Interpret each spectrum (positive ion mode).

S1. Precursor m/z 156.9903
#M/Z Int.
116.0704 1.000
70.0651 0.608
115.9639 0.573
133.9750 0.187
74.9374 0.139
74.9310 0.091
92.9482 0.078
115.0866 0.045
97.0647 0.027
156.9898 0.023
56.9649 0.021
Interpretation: Unknown. Eluted at 9.5 min.

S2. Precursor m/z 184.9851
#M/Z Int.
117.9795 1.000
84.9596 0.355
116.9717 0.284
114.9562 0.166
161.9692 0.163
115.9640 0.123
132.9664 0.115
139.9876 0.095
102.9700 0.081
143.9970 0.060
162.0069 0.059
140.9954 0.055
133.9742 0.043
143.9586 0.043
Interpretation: Likely inorganic or metal-containing ion. Eluted at 9.6 min.

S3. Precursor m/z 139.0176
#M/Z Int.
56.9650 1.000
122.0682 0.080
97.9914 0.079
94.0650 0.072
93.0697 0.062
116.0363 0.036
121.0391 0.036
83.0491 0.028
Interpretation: Reads as calcium adduct ion (CaC4H7N2O+). This scan alone may not settle the call. Eluted at 9.6 min.

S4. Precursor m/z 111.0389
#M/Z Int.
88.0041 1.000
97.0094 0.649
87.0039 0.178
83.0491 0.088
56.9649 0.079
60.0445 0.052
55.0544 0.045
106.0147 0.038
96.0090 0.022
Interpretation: By mass alone: 60.0445 C2H6NO+. Eluted at 9.7 min.

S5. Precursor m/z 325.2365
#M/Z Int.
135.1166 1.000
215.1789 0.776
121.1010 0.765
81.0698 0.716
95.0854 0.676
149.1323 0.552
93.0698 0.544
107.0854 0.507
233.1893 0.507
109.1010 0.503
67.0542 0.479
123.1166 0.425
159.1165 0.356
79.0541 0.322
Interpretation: Probably MG 16:3, C19H32O4, as [M+H]+. Eluted at 9.7 min.
Peak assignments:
233.1893 C16H25O+ loss of C3H8O3
215.1789 C16H23+
159.1165 C12H15+
149.1323 C11H17+
135.1166 C10H15+
123.1166 C9H15+
121.1010 C9H13+
109.1010 C8H13+
107.0854 C8H11+
95.0854 C7H11+
93.0698 C7H9+
81.0698 C6H9+
79.0541 C6H7+
67.0542 C5H7+

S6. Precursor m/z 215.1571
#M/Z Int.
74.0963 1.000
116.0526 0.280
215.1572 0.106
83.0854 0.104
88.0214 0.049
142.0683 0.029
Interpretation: [M+H]+ of C11H22N2S, probably 3-cyclohexyl-1,1-diethylthiourea, CCN(CC)C(=S)NC1CCCCC1. Eluted at 9.7 min.
Peak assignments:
215.1572 C11H23N2S+ precursor
116.0526 C5H10NS+ from *C(=S)N(CC)CC
88.0214 C3H6NS+
83.0854 C6H11+ from *C1CCCCC1
74.0963 C4H12N+ from *N(CC)CC
Candidates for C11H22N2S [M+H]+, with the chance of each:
77% 3-cyclohexyl-1,1-diethylthiourea, CCN(CC)C(=S)NC1CCCCC1
23% not listed

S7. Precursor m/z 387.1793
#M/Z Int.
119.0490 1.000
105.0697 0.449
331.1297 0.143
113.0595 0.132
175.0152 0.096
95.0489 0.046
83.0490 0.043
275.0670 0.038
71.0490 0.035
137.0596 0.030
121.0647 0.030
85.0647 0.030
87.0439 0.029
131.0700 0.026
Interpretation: Ion C22H27O6+, likely [M+H]+ of C22H26O6; structure open. Eluted at 9.9 min.
Peak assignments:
119.0490 C8H7O+
113.0595 C6H9O2+
105.0697 C8H9+
95.0489 C6H7O+
83.0490 C5H7O+
Candidates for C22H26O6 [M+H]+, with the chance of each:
44% Cc1ccc(C2OC3COC(c4ccc(C)cc4)OC3C(C(O)CO)O2)cc1
5% Cc1cccc(C2OC3COC(c4cccc(C)c4)OC3C(C(O)CO)O2)c1
5% Cc1ccccc1C1OC2COC(c3ccccc3C)OC2C(C(O)CO)O1
5% Cc1ccc(C2OCC(C(O)C(O)C3COC(c4ccc(C)cc4)O3)O2)cc1
4% Cc1ccc(C2OCC(C3OC(c4ccc(C)cc4)OC3C(O)CO)O2)cc1
37% not listed

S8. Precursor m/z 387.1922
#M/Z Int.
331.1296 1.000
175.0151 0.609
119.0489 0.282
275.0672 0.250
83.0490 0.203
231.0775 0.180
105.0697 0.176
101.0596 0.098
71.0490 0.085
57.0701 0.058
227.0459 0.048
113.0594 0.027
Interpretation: Neutral losses: C4H8 to 331.1296. Ranked ion formulas (unconfirmed): C19H32O6P+ 0.60; C24H28NaO3+ 0.10. Assuming C19H32O6P+: main product ions: 331.1296 C15H24O6P+, 275.0672 C11H16O6P+, 231.0775 C10H16O4P+, 227.0459 C10H12O4P+, 175.0151 C6H8O4P+, 119.0489 C8H7O+, 105.0697 C8H9+, 101.0596 C5H9O2+, 83.0490 C5H7O+, 71.0490 C4H7O+, 57.0701 C4H9+. Eluted at 9.9 min.

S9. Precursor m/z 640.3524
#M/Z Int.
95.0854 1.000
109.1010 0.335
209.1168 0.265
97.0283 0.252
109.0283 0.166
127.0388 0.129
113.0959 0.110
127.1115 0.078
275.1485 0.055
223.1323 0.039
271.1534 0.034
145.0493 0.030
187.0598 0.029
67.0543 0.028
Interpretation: [M+NH4]+ of C29H50O14; a weak lead is CCC(C)CCCC(=O)OC1C(OC2(CO)OC(COC(C)=O)C(O)C2O)OC(CO)C(O)C1OC(=O)CCCC(C)C or something close to it. Eluted at 9.9 min.
Peak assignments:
275.1485 C13H23O6+
209.1168 C12H17O3+
127.1115 C8H15O+
127.0388 C6H7O3+
113.0959 C7H13O+
109.1010 C8H13+
109.0283 C6H5O2+
97.0283 C5H5O2+
95.0854 C7H11+

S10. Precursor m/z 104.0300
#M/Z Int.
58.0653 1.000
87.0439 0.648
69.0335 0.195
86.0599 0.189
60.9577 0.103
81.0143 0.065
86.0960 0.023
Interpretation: No confident match or formula. Eluted at 10.0 min.

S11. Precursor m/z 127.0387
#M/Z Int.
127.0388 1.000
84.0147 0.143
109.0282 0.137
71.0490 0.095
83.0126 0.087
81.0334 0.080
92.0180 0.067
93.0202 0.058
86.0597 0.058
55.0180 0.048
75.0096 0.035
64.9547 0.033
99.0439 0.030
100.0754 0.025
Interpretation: The ion is C6H7O3+. Eluted at 10.0 min.
Peak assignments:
127.0388 C6H7O3+ precursor
109.0282 C6H5O2+ loss of H2O
99.0439 C5H7O2+ loss of CO
83.0126 C4H3O2+ loss of C2H4O
81.0334 C5H5O+ loss of CH2O2
71.0490 C4H7O+ loss of C2O2
55.0180 C3H3O+ loss of C3H4O2

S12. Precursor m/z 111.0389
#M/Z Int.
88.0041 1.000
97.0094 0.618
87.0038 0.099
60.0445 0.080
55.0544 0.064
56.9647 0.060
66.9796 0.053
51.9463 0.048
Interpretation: By mass alone: 60.0445 C2H6NO+. Eluted at 10.0 min.

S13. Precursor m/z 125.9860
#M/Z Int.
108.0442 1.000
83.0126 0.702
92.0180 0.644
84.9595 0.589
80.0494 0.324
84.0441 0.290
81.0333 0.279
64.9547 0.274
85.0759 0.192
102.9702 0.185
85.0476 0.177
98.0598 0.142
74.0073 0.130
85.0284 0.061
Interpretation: No confident match or formula. Eluted at 10.1 min.

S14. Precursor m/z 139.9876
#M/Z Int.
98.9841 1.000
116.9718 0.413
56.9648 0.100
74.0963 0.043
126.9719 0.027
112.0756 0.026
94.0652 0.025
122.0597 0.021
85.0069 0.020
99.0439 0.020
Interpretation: Likely inorganic or metal-containing ion. Eluted at 10.1 min.

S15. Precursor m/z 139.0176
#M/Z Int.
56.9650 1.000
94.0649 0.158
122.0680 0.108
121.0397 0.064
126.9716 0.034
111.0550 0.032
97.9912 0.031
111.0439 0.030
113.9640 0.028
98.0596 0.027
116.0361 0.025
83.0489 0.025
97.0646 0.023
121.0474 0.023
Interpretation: Likely inorganic or metal-containing ion. This scan alone may not settle the call. Eluted at 10.2 min.

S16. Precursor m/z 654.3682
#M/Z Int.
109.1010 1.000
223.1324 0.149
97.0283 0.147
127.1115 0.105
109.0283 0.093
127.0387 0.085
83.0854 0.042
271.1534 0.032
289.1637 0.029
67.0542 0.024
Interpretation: [M+NH4]+ of C30H52O14; a weak lead is CCC(C)CCCC(=O)OC1C(OC2(CO)OC(COC(C)=O)C(O)C2O)OC(CO)C(O)C1OC(=O)CCCC(C)CC or something close to it. Likely class: Saccharolipids. Eluted at 10.3 min.
Peak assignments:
223.1324 C13H19O3+
127.1115 C8H15O+
127.0387 C6H7O3+
109.1010 C8H13+
109.0283 C6H5O2+
97.0283 C5H5O2+
83.0854 C6H11+
Candidates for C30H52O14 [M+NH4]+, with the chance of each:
13% CCC(C)CCCC(=O)OC1C(OC2(CO)OC(COC(C)=O)C(O)C2O)OC(CO)C(O)C1OC(=O)CCCC(C)CC
87% not listed

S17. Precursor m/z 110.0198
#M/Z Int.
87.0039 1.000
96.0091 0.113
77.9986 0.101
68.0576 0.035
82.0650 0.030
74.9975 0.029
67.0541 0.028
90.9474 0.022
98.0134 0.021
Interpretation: Reads as magnesium adduct ion (MgC2H4N3O+). This scan alone may not settle the call. Eluted at 10.3 min.

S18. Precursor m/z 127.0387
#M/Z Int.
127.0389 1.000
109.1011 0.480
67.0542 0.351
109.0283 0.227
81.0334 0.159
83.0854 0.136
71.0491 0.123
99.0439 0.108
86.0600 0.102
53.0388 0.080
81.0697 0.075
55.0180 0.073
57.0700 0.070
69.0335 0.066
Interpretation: The ion is C6H7O3+. Eluted at 10.4 min.
Peak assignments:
127.0389 C6H7O3+ precursor
109.0283 C6H5O2+ loss of H2O
99.0439 C5H7O2+ loss of CO
81.0334 C5H5O+ loss of CH2O2
71.0491 C4H7O+ loss of C2O2
69.0335 C4H5O+ loss of C2H2O2
55.0180 C3H3O+ loss of C3H4O2
53.0388 C4H5+ loss of C2H2O3

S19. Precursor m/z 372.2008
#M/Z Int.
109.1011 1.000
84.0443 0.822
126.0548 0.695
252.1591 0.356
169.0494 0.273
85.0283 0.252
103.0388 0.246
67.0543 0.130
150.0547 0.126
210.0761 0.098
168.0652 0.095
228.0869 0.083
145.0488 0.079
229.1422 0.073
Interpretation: Tentative composition C18H30NO7+. Eluted at 10.4 min.
Peak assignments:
252.1591 C14H22NO3+
229.1422 C12H21O4+
228.0869 C10H14NO5+
210.0761 C10H12NO4+
169.0494 C8H9O4+
168.0652 C8H10NO3+
150.0547 C8H8NO2+
145.0488 C6H9O4+
126.0548 C6H8NO2+
109.1011 C8H13+
103.0388 C4H7O3+
85.0283 C4H5O2+
84.0443 C4H6NO+
67.0543 C5H7+

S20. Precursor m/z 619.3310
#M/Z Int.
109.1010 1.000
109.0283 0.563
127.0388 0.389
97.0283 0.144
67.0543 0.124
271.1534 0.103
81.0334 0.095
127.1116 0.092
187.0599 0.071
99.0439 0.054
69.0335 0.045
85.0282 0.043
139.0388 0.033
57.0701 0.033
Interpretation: [M+H-H2O]+ of C30H52O14; a weak lead is CCC(C)CCCC(=O)OC1C(OC2(CO)OC(COC(C)=O)C(O)C2O)OC(CO)C(O)C1OC(=O)CCCC(C)CC or something close to it. Eluted at 10.4 min.
Peak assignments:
271.1534 C14H23O5+
187.0599 C8H11O5+
127.1116 C8H15O+
127.0388 C6H7O3+
109.1010 C8H13+
109.0283 C6H5O2+
99.0439 C5H7O2+
97.0283 C5H5O2+
85.0282 C4H5O2+
81.0334 C5H5O+
69.0335 C4H5O+
67.0543 C5H7+

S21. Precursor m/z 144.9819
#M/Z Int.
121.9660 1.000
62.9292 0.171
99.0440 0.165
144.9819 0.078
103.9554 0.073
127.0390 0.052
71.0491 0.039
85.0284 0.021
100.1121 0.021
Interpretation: Likely inorganic or metal-containing ion. Eluted at 10.4 min.

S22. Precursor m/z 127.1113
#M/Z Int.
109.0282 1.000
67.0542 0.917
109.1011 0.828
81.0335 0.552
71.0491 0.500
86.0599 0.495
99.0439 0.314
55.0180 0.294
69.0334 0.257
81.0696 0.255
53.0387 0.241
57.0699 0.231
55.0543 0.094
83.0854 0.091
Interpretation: The ion is C8H15O+. Eluted at 10.4 min.
Peak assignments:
109.1011 C8H13+ loss of H2O
83.0854 C6H11+ loss of C2H4O
81.0696 C6H9+ loss of C2H6O
71.0491 C4H7O+ loss of C4H8
69.0334 C4H5O+ loss of C4H10
67.0542 C5H7+ loss of C3H8O
57.0699 C4H9+ loss of C4H6O
55.0543 C4H7+ loss of C4H8O
55.0180 C3H3O+ loss of C5H12
53.0387 C4H5+ loss of C4H10O

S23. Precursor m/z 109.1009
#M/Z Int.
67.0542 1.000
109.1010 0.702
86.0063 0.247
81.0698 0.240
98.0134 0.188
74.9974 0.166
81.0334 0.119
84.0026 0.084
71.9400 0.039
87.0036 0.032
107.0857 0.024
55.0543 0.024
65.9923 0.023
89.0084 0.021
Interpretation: Tentative composition C8H13+. Eluted at 10.4 min.
Peak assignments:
109.1010 C8H13+ precursor
81.0698 C6H9+ loss of C2H4
67.0542 C5H7+ loss of C3H6

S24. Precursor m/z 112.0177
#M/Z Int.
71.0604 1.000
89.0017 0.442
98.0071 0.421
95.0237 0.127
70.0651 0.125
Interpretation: No annotation. Eluted at 10.4 min.

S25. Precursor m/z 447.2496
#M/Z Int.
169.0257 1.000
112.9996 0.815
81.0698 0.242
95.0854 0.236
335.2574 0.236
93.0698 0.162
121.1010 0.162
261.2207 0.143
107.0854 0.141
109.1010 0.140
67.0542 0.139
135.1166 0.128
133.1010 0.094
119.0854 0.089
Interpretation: Tentative composition C22H40O7P+. Eluted at 10.5 min.
Peak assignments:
335.2574 C21H35O3+
261.2207 C18H29O+
169.0257 C4H10O5P+
135.1166 C10H15+
133.1010 C10H13+
121.1010 C9H13+
119.0854 C9H11+
112.9996 CH6O4P+
109.1010 C8H13+
107.0854 C8H11+
95.0854 C7H11+
93.0698 C7H9+
81.0698 C6H9+
67.0542 C5H7+
Candidates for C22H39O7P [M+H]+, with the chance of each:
15% CCC=CCC=CCC=CCCCCCCCC(=O)OCC(O)COP(=O)(O)OC (in silico)
85% not listed

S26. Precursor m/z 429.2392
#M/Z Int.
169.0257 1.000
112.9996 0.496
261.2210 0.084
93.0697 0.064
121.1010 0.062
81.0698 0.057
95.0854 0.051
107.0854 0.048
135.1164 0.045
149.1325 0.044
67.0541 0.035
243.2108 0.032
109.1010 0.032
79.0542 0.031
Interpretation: Tentative composition C22H38O6P+. This ion alone may not settle the call. Eluted at 10.6 min.
Peak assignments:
261.2210 C18H29O+
169.0257 C4H10O5P+
149.1325 C11H17+
135.1164 C10H15+
121.1010 C9H13+
112.9996 CH6O4P+
107.0854 C8H11+
95.0854 C7H11+
93.0697 C7H9+
81.0698 C6H9+

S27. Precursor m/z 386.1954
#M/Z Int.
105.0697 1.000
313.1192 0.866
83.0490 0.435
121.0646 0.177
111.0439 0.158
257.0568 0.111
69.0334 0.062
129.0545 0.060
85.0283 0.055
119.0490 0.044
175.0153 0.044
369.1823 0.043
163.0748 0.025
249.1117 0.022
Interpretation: Ion C22H28NO5+, likely [M+NH4]+ of C22H24O5; structure open. Eluted at 10.6 min.
Peak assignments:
129.0545 C6H9O3+
121.0646 C8H9O+
119.0490 C8H7O+
111.0439 C6H7O2+
105.0697 C8H9+
85.0283 C4H5O2+
83.0490 C5H7O+
69.0334 C4H5O+

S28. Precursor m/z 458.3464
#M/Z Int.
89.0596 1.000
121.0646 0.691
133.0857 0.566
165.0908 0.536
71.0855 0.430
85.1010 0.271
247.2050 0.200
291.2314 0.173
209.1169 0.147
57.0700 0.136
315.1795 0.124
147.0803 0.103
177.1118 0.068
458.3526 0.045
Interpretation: [M+NH4]+ of C25H44O6; a weak lead is CCCCCCCCCc1ccc(OCCOCCOCCOCCOCCO)cc1 or something close to it. Likely class: Benzene and substituted derivatives. Eluted at 10.6 min.
Peak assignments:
315.1795 C16H27O6+
247.2050 C17H27O+
209.1169 C12H17O3+
165.0908 C10H13O2+
147.0803 C10H11O+
121.0646 C8H9O+
85.1010 C6H13+
71.0855 C5H11+
57.0700 C4H9+
Candidates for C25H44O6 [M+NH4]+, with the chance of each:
17% CCCCCCCCCc1ccc(OCCOCCOCCOCCOCCO)cc1
13% CCCCCCC(C)(C)c1ccc(OCCOCCOCCOCCOCCO)cc1
70% not listed

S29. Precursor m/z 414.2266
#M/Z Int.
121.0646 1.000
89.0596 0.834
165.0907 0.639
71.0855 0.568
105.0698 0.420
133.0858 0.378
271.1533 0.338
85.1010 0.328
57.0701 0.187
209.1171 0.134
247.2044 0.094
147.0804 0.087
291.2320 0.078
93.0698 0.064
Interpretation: Tentative composition C24H32NO5+. Eluted at 10.6 min.
Peak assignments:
271.1533 C14H23O5+
247.2044 C17H27O+
209.1171 C12H17O3+
165.0907 C10H13O2+
147.0804 C10H11O+
121.0646 C8H9O+
105.0698 C8H9+
93.0698 C7H9+
85.1010 C6H13+
71.0855 C5H11+
57.0701 C4H9+

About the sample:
Organism or sample type: Nicotiana benthamiana
Mass spectrometer: Q Exactive
Preparation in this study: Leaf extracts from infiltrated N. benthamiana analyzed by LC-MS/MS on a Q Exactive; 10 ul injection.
Treatment: no labeled substrate
Genotype: expressing PmCHS
Material: leaf
Study: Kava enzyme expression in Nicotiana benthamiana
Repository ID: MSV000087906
